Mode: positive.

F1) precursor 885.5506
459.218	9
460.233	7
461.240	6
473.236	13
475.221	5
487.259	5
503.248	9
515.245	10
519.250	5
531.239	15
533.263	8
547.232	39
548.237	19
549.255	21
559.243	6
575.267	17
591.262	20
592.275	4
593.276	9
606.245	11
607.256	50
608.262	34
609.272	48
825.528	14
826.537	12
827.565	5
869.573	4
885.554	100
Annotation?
C55H73N4O6+; most likely C55H72N4O6 as [M+H]+. No structure assigned. Class: Tetrapyrroles and derivatives. This scan alone may not settle the call. Estimated probability 0.74. Retention time: 6.2 min.
Ranked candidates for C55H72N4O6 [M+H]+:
- Pheophytin-b, C=Cc1c(C)c2cc3nc(c4c5[nH]c(cc6nc(cc1[nH]2)C(C=O)=C6CC)c(C)c5C(=O)C4C(=O)OC)C(CCC(=O)OCC=C(C)CCCC(C)CCCC(C)CCCC(C)C)C3C, p=22%
- C=CC1=C(C)c2cc3[nH]c(c4c5nc(cc6[nH]c(cc1n2)c(C=O)c6CC)C(C)=C5C(=O)C4C(=O)OC)C(CCC(=O)OCC=C(C)CCCC(C)CCCC(C)CCCC(C)C)C3C, p=7%
- C=CC1=C(CO)c2cc3[nH]c(cc4nc(c5c6[nH]c(cc1n2)c(C)c6C(O)=C5C(=O)OC)C(CCC(=O)OCC=C(C)CCCC(C)CCCC(C)CCCC(C)C)C4C)c(C)c3C=C, p=3%
- CCC1=C(C)c2cc3[nH]c(cc4nc(c5c6[nH]c(cc1n2)c(C)c6C(=O)C=5C(=O)OC)C(CCC(=O)OCC=C(C)CCCC(C)CCCC(C)CCCC(C)C)=C4C)c(C)c3=C(C)O, p=3%
- CCC1=C(C)c2cc3[nH]c(cc4nc(c5c6[nH]c(cc1n2)c(C)c6C(O)=C5C(=O)OC)C(CCC(=O)OCC=C(C)CCCC(C)CCCC(C)CCCC(C)C)=C4C)c(C)c3C(C)=O, p=3%
- other, p=62%
Peaks:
- 885.554 = precursor
- 825.528 = C53H69N4O4+
- 609.272 = C35H37N4O6+
- 608.262 = C35H36N4O6+•
- 607.256 = C35H35N4O6+
- 606.245 = C35H34N4O6+•
- 593.276 = C35H37N4O5+
- 591.262 = C35H35N4O5+
- 575.267 = C35H35N4O4+
- 559.243 = C35H33N3O4+•
- 547.232 = C33H31N4O4+
- 533.263 = C31H37N2O6+
- 531.239 = C33H31N4O3+
- 519.250 = C30H35N2O6+
- 503.248 = C34H33NO3+•
- 487.259 = C30H35N2O4+
- 475.221 = C28H31N2O5+
- 473.236 = C31H29N4O+
- 461.240 = C23H33N4O6+
- 460.233 = C23H32N4O6+•

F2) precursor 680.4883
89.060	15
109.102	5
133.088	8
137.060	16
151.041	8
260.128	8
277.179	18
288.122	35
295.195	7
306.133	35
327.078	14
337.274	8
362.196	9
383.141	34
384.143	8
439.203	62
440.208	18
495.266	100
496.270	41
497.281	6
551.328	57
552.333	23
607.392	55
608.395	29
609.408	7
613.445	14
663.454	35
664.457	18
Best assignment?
Small ions: 109.102 C8H13+, 89.060 C4H9O2+. Retention time: 6.1 min.

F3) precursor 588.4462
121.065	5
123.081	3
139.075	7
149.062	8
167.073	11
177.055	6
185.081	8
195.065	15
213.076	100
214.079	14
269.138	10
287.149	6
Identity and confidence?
C32H62NO8+; most likely C32H58O8 as [M+NH4]+. No structure assigned. Class: Carboxylic acids and derivatives. Estimated probability 0.87. Retention time: 6.1 min.
Ranked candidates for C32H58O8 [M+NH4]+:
- tris(2-ethylhexyl) 2-acetyloxypropane-1,2,3-tricarboxylate, CCCCC(CC)COC(=O)CC(CC(=O)OCC(CC)CCCC)(OC(C)=O)C(=O)OCC(CC)CCCC, p=27%
- other, p=73%
Peaks:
- 287.149 = C14H23O6+
- 269.138 = C14H21O5+
- 213.076 = C10H13O5+
- 195.065 = C10H11O4+
- 185.081 = C9H13O4+
- 177.055 = C10H9O3+
- 167.073 = C12H9N+•
- 139.075 = C8H11O2+
- 121.065 = C8H9O+

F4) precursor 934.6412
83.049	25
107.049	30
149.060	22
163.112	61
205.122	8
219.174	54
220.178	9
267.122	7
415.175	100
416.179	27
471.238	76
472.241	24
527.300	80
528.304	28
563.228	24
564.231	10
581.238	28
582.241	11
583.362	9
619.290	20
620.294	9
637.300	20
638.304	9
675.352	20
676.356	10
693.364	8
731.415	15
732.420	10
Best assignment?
[M+NH4]+ of C56H84O10, probably CC(C)(C)c1cc(CCC(=O)OCC(CO)(COC(=O)CCc2cc(C(C)(C)C)c(O)c(C(C)(C)C)c2)COC(=O)CCc2cc(C(C)(C)C)c(O)c(C(C)(C)C)c2)cc(C(C)(C)C)c1O. Estimated probability 0.75. Retention time: 6.0 min.
Ranked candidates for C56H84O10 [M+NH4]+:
- CC(C)(C)c1cc(CCC(=O)OCC(CO)(COC(=O)CCc2cc(C(C)(C)C)c(O)c(C(C)(C)C)c2)COC(=O)CCc2cc(C(C)(C)C)c(O)c(C(C)(C)C)c2)cc(C(C)(C)C)c1O, p=75%
- other, p=25%
Peaks:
- 693.364 = C40H53O10+
- 637.300 = C36H45O10+
- 583.362 = C35H51O7+
- 581.238 = C32H37O10+
- 527.300 = C31H43O7+
- 471.238 = C27H35O7+
- 415.175 = C23H27O7+
- 267.122 = C14H19O5+
- 219.174 = C15H23O+ (*Cc1cc(C(C)(C)C)c(O)c(C(C)(C)C)c1)
- 205.122 = C13H17O2+
- 163.112 = C11H15O+
- 149.060 = C9H9O2+
- 107.049 = C7H7O+ hydroxybenzyl
- 83.049 = C5H7O+

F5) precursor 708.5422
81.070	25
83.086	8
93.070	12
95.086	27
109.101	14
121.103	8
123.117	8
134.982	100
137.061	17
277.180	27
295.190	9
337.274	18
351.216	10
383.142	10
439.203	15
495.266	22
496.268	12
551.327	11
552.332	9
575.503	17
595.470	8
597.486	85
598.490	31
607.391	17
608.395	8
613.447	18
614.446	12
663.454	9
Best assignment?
Small ions: 123.117 C9H15+, 109.101 C8H13+, 95.086 C7H11+, 93.070 C7H9+, 83.086 C6H11+, 81.070 C6H9+. Retention time: 6.1 min.

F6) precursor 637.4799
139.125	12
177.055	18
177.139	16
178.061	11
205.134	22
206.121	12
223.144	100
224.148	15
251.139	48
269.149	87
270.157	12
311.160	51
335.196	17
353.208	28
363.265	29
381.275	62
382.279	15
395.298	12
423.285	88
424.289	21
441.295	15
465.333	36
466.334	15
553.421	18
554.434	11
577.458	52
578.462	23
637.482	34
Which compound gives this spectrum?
Neutral losses: C2H4O2 to 577.458. Ranked ion formulas (unconfirmed): C36H65N2O7+ 0.30. Retention time: 6.1 min.

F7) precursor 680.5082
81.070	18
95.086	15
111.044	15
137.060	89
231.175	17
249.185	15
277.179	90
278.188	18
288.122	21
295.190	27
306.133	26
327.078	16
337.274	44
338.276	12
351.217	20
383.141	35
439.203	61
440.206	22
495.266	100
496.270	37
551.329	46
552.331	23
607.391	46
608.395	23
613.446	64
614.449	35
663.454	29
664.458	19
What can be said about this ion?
Ion formula probably C39H70NO8+. This scan alone may not settle the call. Retention time: 6.1 min.

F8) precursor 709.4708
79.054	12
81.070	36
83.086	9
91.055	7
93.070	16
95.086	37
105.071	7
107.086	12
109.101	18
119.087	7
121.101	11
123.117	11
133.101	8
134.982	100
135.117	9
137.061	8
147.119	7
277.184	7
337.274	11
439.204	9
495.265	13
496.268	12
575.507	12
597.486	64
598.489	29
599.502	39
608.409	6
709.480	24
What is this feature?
Small ions: 135.117 C10H15+, 133.101 C10H13+, 123.117 C9H15+, 121.101 C9H13+, 109.101 C8H13+, 107.086 C8H11+, 95.086 C7H11+, 93.070 C7H9+, 91.055 C7H7+, 83.086 C6H11+, 81.070 C6H9+, 79.054 C6H7+. Retention time: 6.1 min.

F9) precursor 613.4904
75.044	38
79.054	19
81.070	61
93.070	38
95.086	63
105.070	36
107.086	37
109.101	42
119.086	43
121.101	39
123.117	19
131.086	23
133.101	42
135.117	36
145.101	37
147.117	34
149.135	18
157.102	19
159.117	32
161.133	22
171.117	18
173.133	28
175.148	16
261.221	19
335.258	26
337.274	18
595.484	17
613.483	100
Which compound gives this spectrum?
Small ions: 173.133 C13H17+, 171.117 C13H15+, 161.133 C12H17+, 159.117 C12H15+, 157.102 C12H13+, 147.117 C11H15+, 145.101 C11H13+, 135.117 C10H15+, 133.101 C10H13+, 131.086 C10H11+, 123.117 C9H15+, 121.101 C9H13+, 119.086 C9H11+, 109.101 C8H13+, 107.086 C8H11+, 105.070 C8H9+, 95.086 C7H11+, 93.070 C7H9+, 81.070 C6H9+, 79.054 C6H7+, 75.044 C3H7O2+. Retention time: 6.0 min.

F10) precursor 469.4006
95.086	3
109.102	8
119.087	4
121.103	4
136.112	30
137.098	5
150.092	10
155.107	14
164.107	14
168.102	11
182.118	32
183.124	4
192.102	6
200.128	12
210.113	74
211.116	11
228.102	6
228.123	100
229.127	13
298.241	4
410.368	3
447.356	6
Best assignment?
Small ions: 136.112 C9H14N+, 109.102 C8H13+. Ranked ion formulas (unconfirmed): C27H53N2O4+ 0.30. Retention time: 6.0 min.

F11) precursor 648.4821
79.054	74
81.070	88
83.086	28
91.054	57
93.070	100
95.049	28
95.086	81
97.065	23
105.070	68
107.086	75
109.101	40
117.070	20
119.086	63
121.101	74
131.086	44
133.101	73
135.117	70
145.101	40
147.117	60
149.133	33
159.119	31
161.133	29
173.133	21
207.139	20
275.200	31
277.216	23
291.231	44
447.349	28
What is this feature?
Small ions: 173.133 C13H17+, 161.133 C12H17+, 149.133 C11H17+, 147.117 C11H15+, 145.101 C11H13+, 135.117 C10H15+, 133.101 C10H13+, 131.086 C10H11+, 121.101 C9H13+, 119.086 C9H11+, 117.070 C9H9+, 109.101 C8H13+, 107.086 C8H11+, 105.070 C8H9+, 95.086 C7H11+, 93.070 C7H9+, 91.054 C7H7+, 83.086 C6H11+, 81.070 C6H9+, 79.054 C6H7+. Ranked ion formulas (unconfirmed): C38H66NO7+ 0.44. Retention time: 6.1 min.

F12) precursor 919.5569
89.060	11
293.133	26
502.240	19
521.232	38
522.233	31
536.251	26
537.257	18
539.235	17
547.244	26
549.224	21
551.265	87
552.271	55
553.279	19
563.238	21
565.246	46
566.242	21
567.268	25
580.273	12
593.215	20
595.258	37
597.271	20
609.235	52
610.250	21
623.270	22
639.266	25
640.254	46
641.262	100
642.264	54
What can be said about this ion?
Small ions: 89.060 C4H9O2+. Retention time: 5.9 min.

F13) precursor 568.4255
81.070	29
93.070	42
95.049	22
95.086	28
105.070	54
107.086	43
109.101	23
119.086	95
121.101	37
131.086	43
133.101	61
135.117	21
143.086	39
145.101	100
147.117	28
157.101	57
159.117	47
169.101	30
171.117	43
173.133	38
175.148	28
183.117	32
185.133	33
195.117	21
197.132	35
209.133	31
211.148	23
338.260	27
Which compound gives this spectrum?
Small ions: 173.133 C13H17+, 171.117 C13H15+, 169.101 C13H13+, 159.117 C12H15+, 157.101 C12H13+, 147.117 C11H15+, 145.101 C11H13+, 143.086 C11H11+, 135.117 C10H15+, 133.101 C10H13+, 131.086 C10H11+, 121.101 C9H13+, 119.086 C9H11+, 109.101 C8H13+, 107.086 C8H11+, 105.070 C8H9+, 95.086 C7H11+, 93.070 C7H9+, 81.070 C6H9+. Retention time: 5.9 min.

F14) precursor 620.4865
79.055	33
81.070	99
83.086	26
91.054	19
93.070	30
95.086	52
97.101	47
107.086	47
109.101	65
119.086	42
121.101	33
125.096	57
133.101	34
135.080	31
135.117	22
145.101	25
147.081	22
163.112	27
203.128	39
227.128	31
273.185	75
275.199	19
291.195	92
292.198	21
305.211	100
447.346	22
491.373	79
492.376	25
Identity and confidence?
Small ions: 145.101 C11H13+, 135.117 C10H15+, 133.101 C10H13+, 121.101 C9H13+, 119.086 C9H11+, 109.101 C8H13+, 107.086 C8H11+, 97.101 C7H13+, 95.086 C7H11+, 93.070 C7H9+, 91.054 C7H7+, 83.086 C6H11+, 81.070 C6H9+, 79.055 C6H7+. Ranked ion formulas (unconfirmed): C37H66NO6+ 0.34. Retention time: 6.2 min.

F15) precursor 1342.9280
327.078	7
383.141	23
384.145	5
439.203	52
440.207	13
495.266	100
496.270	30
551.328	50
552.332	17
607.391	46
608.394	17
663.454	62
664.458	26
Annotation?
Ion formula probably C84H130NO8P2+. This ion alone may not settle the call. Retention time: 6.0 min.

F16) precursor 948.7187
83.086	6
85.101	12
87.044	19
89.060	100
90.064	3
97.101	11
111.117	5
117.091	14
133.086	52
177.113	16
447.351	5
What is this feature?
C48H102NO16+; most likely C48H98O16 as [M+NH4]+. No structure assigned. Estimated probability 0.87. Retention time: 6.2 min.
Ranked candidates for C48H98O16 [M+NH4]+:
- CCCCCCCCCCCCCCCCCCOCCOCCOCCOCCOCCOCCOCCOCCOCCOCCOCCOCCOCCOCCOCCO, p=48%
- other, p=52%
Peaks:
- 177.113 = C8H17O4+
- 133.086 = C6H13O3+
- 117.091 = C6H13O2+
- 111.117 = C8H15+
- 97.101 = C7H13+
- 89.060 = C4H9O2+
- 87.044 = C4H7O2+
- 85.101 = C6H13+
- 83.086 = C6H11+

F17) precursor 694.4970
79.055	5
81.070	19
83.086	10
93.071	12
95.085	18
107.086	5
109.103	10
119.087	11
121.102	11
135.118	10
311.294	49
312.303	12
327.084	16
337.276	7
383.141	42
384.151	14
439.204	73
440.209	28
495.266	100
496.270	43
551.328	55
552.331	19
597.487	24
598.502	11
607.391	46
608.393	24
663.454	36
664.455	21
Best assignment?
Neutral losses: CH5N to 663.454. Small ions: 121.102 C9H13+, 107.086 C8H11+, 95.085 C7H11+, 93.071 C7H9+, 83.086 C6H11+, 81.070 C6H9+, 79.055 C6H7+. Retention time: 5.9 min.

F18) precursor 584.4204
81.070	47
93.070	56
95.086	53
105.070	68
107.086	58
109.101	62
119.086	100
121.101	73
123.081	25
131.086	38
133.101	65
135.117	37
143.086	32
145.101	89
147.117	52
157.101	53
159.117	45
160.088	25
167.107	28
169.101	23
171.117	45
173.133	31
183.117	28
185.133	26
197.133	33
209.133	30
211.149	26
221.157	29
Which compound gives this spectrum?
Small ions: 173.133 C13H17+, 171.117 C13H15+, 169.101 C13H13+, 159.117 C12H15+, 157.101 C12H13+, 147.117 C11H15+, 145.101 C11H13+, 143.086 C11H11+, 135.117 C10H15+, 133.101 C10H13+, 131.086 C10H11+, 121.101 C9H13+, 119.086 C9H11+, 109.101 C8H13+, 107.086 C8H11+, 105.070 C8H9+, 95.086 C7H11+, 93.070 C7H9+, 81.070 C6H9+. Retention time: 6.0 min.

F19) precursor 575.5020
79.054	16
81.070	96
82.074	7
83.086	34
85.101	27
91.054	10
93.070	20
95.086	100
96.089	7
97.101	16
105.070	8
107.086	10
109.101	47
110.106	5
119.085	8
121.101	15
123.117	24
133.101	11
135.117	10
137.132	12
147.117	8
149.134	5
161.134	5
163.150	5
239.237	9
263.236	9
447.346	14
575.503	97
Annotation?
Ranked ion formulas (unconfirmed): C37H67O4+ 0.77. Under C37H67O4+: main product ions: 447.346 C28H47O4+, 263.236 C18H31O+, 239.237 C16H31O+, 147.117 C11H15+, 137.132 C10H17+, 135.117 C10H15+, 133.101 C10H13+, 123.117 C9H15+, 121.101 C9H13+, 119.085 C9H11+, 109.101 C8H13+, 107.086 C8H11+, 105.070 C8H9+, 97.101 C7H13+, 95.086 C7H11+, 93.070 C7H9+, 91.054 C7H7+, 85.101 C6H13+, 83.086 C6H11+, 81.070 C6H9+, 79.054 C6H7+. Retention time: 6.2 min.

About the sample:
Organism: Zea mays
Instrument: Q-Exactive
Preparation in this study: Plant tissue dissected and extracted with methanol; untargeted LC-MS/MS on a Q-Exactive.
Extract: methanol
Treatment: untreated control
Material: corn plant tissue
Study: Corn-Bacillus Interaction V
Repository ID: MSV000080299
